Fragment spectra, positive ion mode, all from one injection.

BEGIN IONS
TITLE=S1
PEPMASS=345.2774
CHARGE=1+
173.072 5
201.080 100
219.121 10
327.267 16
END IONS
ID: The ion is C23H37O2+. A better scan would help confirm this. Some main peaks are unassigned, so the spectrum may be mixed. Elutes at 28.4 min.

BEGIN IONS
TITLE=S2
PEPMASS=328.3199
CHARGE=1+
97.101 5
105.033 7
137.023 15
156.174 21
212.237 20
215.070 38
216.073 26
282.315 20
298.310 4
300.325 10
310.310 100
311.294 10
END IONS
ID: Probably NAE 18:0, C20H41NO2, as [M+H]+. Elutes at 28.4 min.
Peak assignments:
  97.101 C7H13+
  156.174 C10H22N+ loss of C10H20O2
  212.237 C14H30N+ loss of C6H12O2
  282.315 C19H40N+ loss of CH2O2
  298.310 C19H40NO+ loss of CH2O
  300.325 C19H42NO+ loss of CO
  310.310 C20H40NO+ loss of H2O
  311.294 C20H39O2+ loss of NH3

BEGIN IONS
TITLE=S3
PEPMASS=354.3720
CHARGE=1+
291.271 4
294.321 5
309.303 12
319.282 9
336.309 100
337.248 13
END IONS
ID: Ion formula probably C23H48NO+. A better scan would help confirm this. Some main peaks are unassigned, so the spectrum may be mixed. Elutes at 28.4 min.

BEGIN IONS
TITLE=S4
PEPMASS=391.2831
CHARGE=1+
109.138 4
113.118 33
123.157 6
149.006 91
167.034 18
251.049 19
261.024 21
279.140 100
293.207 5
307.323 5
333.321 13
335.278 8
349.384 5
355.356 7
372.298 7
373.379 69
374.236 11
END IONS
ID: Ion formula probably C24H39O4+. Some main peaks are unassigned, so the spectrum may be mixed. Elutes at 28.6 min.

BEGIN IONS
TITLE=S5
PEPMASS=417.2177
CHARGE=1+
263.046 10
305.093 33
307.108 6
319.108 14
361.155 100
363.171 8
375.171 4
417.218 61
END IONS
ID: Precursor loses C4H8 to 361.155. Candidate ion formulas, none certain: C24H34O4P+ (score 0.44, explains 100%). Elutes at 28.7 min.

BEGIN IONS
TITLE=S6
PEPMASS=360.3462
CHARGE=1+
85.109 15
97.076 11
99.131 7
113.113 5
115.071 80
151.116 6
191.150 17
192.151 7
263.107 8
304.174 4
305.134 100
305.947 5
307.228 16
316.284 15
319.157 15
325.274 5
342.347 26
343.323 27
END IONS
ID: Ion formula probably C21H46NO3+. Some main peaks are unassigned, so the spectrum may be mixed. Elutes at 28.8 min.

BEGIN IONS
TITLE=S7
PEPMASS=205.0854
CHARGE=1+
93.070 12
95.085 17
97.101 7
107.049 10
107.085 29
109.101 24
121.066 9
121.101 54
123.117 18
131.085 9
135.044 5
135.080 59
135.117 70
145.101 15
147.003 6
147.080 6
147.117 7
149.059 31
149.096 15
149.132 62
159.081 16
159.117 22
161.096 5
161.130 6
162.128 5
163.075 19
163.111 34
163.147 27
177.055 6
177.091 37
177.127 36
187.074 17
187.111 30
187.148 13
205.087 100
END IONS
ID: The ion is C12H13O3+. Elutes at 28.8 min.

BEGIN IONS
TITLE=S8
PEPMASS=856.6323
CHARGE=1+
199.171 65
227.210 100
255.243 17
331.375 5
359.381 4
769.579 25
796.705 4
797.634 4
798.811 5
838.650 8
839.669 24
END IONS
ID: Ion formula probably C44H90NO14+. A better scan would help confirm this. Some main peaks are unassigned, so the spectrum may be mixed. Elutes at 29.0 min.

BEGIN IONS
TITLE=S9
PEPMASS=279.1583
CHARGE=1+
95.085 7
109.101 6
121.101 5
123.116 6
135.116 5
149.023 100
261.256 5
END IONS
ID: C16H23O4+; most likely C16H22O4 as [M+H]+. No structure assigned. Likely class: Benzene and substituted derivatives. Elutes at 29.1 min.
Chance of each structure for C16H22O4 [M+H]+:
  Dibutyl phthalate, CCCCOC(=O)c1ccccc1C(=O)OCCCC, p=30%
  Diisobutyl phthalate, CC(C)COC(=O)c1ccccc1C(=O)OCC(C)C, p=7%
  MEHP, CCCCC(CC)COC(=O)c1ccccc1C(=O)O, p=5%
  other, p=58%
Peak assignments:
  95.085 C7H11+ loss of C9H12O4
  109.101 C8H13+ loss of C8H10O4
  121.101 C9H13+ loss of C7H10O4
  123.116 C9H15+ loss of C7H8O4
  135.116 C10H15+ loss of C6H8O4
  149.023 C8H5O3+ loss of C8H18O

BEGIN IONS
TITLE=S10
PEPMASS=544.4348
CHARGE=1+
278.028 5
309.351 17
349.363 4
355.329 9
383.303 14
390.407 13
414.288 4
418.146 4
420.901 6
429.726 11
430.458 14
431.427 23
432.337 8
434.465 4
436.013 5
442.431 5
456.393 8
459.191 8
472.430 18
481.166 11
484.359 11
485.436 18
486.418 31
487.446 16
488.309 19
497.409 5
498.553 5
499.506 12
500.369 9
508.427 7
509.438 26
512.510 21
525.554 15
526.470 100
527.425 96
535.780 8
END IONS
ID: Ion formula probably C34H58NO4+. Some main peaks are unassigned, so the spectrum may be mixed. Elutes at 29.1 min.

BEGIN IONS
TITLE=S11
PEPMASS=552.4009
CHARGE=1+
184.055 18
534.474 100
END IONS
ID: The ion is C28H59NO7P+. A better scan would help confirm this. Some main peaks are unassigned, so the spectrum may be mixed. Elutes at 29.2 min.

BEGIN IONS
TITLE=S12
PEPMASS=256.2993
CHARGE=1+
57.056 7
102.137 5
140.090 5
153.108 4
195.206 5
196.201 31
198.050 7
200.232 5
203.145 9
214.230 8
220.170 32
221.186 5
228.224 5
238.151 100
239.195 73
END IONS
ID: Ion formula probably C17H38N+. A better scan would help confirm this. Some main peaks are unassigned, so the spectrum may be mixed. Elutes at 29.3 min.

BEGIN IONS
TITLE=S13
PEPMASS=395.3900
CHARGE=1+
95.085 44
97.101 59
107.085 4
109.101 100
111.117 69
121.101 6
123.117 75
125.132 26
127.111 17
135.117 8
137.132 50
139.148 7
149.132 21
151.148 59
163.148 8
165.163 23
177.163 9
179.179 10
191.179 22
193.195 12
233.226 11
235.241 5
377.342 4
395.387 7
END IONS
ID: C26H51O2+; most likely C26H50O2 as [M+H]+. No structure assigned. Elutes at 29.3 min.
Peak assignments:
  95.085 C7H11+
  97.101 C7H13+
  107.085 C8H11+
  109.101 C8H13+
  111.117 C8H15+
  121.101 C9H13+
  123.117 C9H15+
  125.132 C9H17+
  127.111 C8H15O+
  135.117 C10H15+
  137.132 C10H17+
  139.148 C10H19+
  149.132 C11H17+
  151.148 C11H19+
  163.148 C12H19+
  165.163 C12H21+
  177.163 C13H21+
  179.179 C13H23+
  191.179 C14H23+
  193.195 C14H25+
  235.241 C17H31+ loss of C9H20O2
  395.387 precursor

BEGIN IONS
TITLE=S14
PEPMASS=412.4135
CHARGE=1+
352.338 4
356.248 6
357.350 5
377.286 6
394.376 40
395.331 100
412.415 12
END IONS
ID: Ion formula probably C26H54NO2+. Some main peaks are unassigned, so the spectrum may be mixed. Elutes at 29.5 min.

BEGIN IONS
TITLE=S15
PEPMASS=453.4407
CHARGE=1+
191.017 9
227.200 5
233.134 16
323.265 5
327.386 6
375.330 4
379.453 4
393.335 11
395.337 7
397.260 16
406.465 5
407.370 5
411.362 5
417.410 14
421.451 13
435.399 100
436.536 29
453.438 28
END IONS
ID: Ion formula probably C28H57N2O2+. A better scan would help confirm this. Some main peaks are unassigned, so the spectrum may be mixed. Elutes at 29.5 min.

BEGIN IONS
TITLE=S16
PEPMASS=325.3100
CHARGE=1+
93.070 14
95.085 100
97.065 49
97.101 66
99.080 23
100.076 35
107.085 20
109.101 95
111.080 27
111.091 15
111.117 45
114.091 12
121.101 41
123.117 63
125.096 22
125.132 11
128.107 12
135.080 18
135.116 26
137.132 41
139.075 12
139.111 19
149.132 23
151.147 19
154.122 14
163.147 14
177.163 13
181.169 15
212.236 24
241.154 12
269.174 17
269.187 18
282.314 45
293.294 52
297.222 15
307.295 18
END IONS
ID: C21H41O2+; most likely C21H40O2 as [M+H]+. No structure assigned. Elutes at 29.5 min.
Peak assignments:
  93.070 C7H9+
  95.085 C7H11+
  97.065 C6H9O+
  97.101 C7H13+
  99.080 C6H11O+
  107.085 C8H11+
  109.101 C8H13+
  111.080 C7H11O+
  111.117 C8H15+
  121.101 C9H13+
  123.117 C9H15+
  125.096 C8H13O+
  125.132 C9H17+
  135.116 C10H15+ loss of C11H26O2
  137.132 C10H17+ loss of C11H24O2
  139.111 C9H15O+ loss of C12H26O
  149.132 C11H17+ loss of C10H24O2
  151.147 C11H19+ loss of C10H22O2
  163.147 C12H19+ loss of C9H22O2
  177.163 C13H21+ loss of C8H20O2

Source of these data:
Organism: Homo sapiens
Instrument: LTQ Orbitrap Velos
Material: primary lung fibroblasts
Treatment: mock infection (control)
Time: 48 h
Method: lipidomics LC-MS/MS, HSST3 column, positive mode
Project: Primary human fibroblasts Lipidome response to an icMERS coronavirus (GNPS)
